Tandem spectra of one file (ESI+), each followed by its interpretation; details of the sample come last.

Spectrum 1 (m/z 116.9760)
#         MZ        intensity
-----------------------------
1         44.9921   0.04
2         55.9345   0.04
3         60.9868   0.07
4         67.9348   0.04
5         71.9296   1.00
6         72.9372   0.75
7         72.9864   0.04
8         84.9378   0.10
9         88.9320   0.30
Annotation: Likely inorganic or metal-containing ion. Eluted at 912 s.

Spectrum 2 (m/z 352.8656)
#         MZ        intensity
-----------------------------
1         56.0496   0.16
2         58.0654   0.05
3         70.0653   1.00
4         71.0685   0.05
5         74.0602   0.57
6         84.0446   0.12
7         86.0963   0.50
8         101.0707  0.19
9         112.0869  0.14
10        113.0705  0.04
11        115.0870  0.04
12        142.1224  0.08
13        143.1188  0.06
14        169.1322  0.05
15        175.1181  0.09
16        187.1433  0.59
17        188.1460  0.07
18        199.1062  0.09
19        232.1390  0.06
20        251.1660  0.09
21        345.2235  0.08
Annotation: Low-mass fragments fit 142.1224 C8H16NO+, 101.0707 C4H9N2O+, 86.0963 C5H12N+, 84.0446 C4H6NO+, 74.0602 C3H8NO+, 70.0653 C4H8N+, 58.0654 C3H8N+, 56.0496 C3H6N+. Eluted at 915 s.

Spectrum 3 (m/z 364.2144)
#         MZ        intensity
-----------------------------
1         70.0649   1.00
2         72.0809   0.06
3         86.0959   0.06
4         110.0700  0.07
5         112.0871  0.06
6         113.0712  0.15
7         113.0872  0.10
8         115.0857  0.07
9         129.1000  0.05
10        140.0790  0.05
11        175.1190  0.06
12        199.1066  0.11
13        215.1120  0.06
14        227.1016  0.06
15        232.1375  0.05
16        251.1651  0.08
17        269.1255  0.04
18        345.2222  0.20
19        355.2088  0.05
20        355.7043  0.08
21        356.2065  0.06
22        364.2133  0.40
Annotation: Low-mass fragments fit 115.0857 C5H11N2O+, 113.0712 C5H9N2O+, 86.0959 C5H12N+, 72.0809 C4H10N+, 70.0649 C4H8N+. Eluted at 920 s.

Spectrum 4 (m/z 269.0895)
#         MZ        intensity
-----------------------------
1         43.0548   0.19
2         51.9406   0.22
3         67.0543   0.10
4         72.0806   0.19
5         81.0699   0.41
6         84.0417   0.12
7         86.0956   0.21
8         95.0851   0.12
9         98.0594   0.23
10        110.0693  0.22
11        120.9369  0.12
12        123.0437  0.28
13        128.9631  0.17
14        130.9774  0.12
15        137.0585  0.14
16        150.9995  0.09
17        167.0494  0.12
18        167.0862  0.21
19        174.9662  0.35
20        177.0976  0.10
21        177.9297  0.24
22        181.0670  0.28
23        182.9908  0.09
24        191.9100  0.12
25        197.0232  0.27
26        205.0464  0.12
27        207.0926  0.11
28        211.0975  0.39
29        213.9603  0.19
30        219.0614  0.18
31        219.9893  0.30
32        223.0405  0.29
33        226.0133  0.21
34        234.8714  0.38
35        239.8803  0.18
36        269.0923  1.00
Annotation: Low-mass fragments fit 123.0437 C7H7O2+, 95.0851 C7H11+, 86.0956 C5H12N+, 81.0699 C6H9+, 72.0806 C4H10N+, 67.0543 C5H7+, 43.0548 C3H7+. Eluted at 922 s.

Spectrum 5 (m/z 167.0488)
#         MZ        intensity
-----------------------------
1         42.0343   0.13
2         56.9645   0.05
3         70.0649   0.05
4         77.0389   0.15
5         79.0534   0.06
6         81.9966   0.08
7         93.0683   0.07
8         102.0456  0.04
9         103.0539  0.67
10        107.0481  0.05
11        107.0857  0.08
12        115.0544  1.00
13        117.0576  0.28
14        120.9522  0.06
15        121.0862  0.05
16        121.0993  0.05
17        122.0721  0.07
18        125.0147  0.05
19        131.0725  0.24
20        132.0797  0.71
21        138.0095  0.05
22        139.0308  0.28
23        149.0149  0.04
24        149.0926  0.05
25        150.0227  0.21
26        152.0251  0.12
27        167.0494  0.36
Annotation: The ion is C12H7O+. May be an in-source fragment. Eluted at 934 s.

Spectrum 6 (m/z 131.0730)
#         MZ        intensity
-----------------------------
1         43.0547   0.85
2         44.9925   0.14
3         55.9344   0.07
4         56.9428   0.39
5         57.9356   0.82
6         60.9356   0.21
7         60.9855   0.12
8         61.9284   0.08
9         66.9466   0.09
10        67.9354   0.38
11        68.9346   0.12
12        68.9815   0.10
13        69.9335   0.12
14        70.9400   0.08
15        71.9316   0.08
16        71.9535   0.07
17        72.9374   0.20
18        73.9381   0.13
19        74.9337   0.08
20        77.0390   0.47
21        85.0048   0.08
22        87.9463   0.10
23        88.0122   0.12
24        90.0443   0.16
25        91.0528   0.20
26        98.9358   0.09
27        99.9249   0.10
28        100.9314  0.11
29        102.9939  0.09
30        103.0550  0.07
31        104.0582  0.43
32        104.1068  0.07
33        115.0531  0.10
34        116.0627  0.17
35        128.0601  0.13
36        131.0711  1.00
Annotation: Low-mass fragments fit 77.0390 C6H5+. Eluted at 937 s.

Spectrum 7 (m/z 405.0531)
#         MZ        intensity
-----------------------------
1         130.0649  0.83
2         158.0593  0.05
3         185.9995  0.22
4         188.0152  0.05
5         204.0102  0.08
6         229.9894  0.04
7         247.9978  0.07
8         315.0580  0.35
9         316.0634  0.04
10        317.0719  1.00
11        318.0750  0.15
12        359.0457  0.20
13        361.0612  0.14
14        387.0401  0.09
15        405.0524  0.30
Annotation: Mass differences fit CO2 to 361.0612, CH2O2 to 359.0457. Low-mass fragments fit 130.0649 C9H8N+. Eluted at 948 s.

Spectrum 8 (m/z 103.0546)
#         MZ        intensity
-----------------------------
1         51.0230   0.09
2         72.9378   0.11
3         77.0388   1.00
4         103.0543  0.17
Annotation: Ranked ion formulas (unconfirmed): C8H7+ (41% of fragment height). Under C8H7+: peaks explained: 77.0388 C6H5+, 51.0230 C4H3+. Eluted at 952 s.

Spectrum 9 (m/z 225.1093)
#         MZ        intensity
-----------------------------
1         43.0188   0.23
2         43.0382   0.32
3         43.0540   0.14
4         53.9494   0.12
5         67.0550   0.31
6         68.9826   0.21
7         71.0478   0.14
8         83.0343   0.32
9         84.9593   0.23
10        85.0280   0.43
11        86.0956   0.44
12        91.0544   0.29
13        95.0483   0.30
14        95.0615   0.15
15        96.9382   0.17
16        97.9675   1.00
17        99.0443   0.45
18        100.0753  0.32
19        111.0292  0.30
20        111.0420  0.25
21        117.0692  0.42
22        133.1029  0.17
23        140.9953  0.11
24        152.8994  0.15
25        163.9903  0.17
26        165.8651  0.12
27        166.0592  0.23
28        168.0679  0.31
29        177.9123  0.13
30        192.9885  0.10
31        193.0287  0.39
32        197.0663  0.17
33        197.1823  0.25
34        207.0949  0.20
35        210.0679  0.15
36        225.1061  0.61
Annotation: Low-mass fragments fit 99.0443 C5H7O2+, 86.0956 C5H12N+, 85.0280 C4H5O2+, 43.0540 C3H7+. Eluted at 953 s.

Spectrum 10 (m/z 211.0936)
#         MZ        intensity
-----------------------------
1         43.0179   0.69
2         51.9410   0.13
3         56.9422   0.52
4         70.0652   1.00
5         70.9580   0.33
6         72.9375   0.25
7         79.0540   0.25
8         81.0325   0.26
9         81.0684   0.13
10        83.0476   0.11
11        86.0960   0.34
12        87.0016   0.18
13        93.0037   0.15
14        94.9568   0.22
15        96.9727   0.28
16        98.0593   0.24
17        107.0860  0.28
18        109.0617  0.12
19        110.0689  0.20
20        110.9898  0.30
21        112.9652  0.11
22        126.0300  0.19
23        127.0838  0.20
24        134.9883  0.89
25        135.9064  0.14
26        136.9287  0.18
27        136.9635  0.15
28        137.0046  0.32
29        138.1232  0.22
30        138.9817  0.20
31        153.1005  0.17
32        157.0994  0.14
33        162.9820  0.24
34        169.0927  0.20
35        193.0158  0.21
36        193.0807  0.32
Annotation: Low-mass fragments fit 70.0652 C4H8N+, 43.0179 C2H3O+. Eluted at 954 s.

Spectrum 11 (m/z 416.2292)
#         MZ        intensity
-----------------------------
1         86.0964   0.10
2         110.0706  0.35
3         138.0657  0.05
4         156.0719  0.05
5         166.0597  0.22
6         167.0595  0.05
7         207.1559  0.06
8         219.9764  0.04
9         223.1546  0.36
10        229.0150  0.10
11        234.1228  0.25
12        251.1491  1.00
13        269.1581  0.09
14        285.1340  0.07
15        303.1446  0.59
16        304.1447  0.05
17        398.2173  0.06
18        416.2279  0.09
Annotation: Tentatively CC(C)CC(N)C(=O)NC(Cc1cnc[nH]1)C(=O)NC(Cc1ccccc1)C(=O)O or a related isomer (C21H29N5O4, [M+H]+). Class: Polypeptides. Eluted at 955 s.
Possible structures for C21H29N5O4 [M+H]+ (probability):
- CC(C)CC(N)C(=O)NC(Cc1cnc[nH]1)C(=O)NC(Cc1ccccc1)C(=O)O (50%)
- CCC(C)C(N)C(=O)NC(Cc1cnc[nH]1)C(=O)NC(Cc1ccccc1)C(=O)O (6%)
- none of these (44%)
Assigned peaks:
- m/z 86.0964 C5H12N+
- m/z 110.0706 C5H8N3+
- m/z 138.0657 C6H8N3O+
- m/z 167.0595 C11H7N2+
- m/z 223.1546 C11H19N4O+
- m/z 234.1228 C12H16N3O2+
- m/z 251.1491 C12H19N4O2+
- m/z 285.1340 C15H17N4O2+
- m/z 303.1446 C15H19N4O3+
- m/z 304.1447 C19H18N3O+
- m/z 398.2173 C21H28N5O3+ loss of H2O
- m/z 416.2279 precursor

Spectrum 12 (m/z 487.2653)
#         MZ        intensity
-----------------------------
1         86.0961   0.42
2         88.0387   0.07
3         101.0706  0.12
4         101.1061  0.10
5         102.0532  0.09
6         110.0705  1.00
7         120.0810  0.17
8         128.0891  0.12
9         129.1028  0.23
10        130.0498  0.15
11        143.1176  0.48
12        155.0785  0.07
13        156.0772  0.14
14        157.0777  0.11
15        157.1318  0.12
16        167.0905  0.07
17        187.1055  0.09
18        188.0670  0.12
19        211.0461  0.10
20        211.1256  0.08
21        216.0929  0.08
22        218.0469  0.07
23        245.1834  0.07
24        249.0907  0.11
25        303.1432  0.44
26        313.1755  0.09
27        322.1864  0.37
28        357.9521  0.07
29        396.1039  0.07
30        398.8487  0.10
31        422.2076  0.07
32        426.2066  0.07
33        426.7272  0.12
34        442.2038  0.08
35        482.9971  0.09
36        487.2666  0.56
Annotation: Low-mass fragments fit 143.1176 C7H15N2O+, 130.0498 C5H8NO3+, 120.0810 C8H10N+, 110.0705 C5H8N3+, 101.0706 C4H9N2O+, 88.0387 C3H6NO2+, 86.0961 C5H12N+. Eluted at 958 s.

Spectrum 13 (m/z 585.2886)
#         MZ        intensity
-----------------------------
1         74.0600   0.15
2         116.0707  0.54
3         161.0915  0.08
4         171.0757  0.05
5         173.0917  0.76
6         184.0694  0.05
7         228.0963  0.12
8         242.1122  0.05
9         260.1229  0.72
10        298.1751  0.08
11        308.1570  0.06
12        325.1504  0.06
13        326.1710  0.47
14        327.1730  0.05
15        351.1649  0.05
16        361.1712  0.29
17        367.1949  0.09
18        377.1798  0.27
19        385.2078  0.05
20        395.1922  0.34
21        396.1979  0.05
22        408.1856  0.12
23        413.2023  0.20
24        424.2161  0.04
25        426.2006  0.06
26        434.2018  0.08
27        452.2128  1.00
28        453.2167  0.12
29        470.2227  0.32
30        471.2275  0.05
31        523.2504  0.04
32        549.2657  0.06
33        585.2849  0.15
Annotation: Tentative composition C25H41N6O10+. Eluted at 958 s.
Assigned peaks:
- m/z 74.0600 C3H8NO+
- m/z 116.0707 C5H10NO2+
- m/z 161.0915 C6H13N2O3+
- m/z 171.0757 C7H11N2O3+
- m/z 173.0917 C7H13N2O3+
- m/z 242.1122 C10H16N3O4+
- m/z 260.1229 C10H18N3O5+
- m/z 298.1751 C14H24N3O4+
- m/z 325.1504 C14H21N4O5+
- m/z 326.1710 C15H24N3O5+
- m/z 361.1712 C14H25N4O7+
- m/z 367.1949 C16H31O9+
- m/z 413.2023 C18H29N4O7+
- m/z 426.2006 C23H28N3O5+
- m/z 452.2128 C20H30N5O7+
- m/z 470.2227 C20H32N5O8+
- m/z 523.2504 C23H35N6O8+ loss of C2H6O2
- m/z 549.2657 C25H37N6O8+ loss of 2 H2O
- m/z 585.2849 precursor

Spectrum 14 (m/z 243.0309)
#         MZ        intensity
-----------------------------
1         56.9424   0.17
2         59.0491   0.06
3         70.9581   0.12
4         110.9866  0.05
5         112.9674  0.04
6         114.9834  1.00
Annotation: Likely inorganic or metal-containing ion. Eluted at 963 s.

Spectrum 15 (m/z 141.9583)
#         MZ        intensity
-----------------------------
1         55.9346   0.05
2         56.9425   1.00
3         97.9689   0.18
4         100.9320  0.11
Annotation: Likely inorganic or metal-containing ion. Eluted at 970 s.

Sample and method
Sample origin: Homo sapiens
Acquired on: 6545 Q-TOF LC/MS
Study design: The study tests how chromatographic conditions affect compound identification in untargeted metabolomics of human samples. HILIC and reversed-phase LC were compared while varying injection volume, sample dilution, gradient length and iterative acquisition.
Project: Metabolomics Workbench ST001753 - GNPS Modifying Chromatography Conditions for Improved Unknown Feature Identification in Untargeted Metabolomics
Keywords: GNPS
Accession: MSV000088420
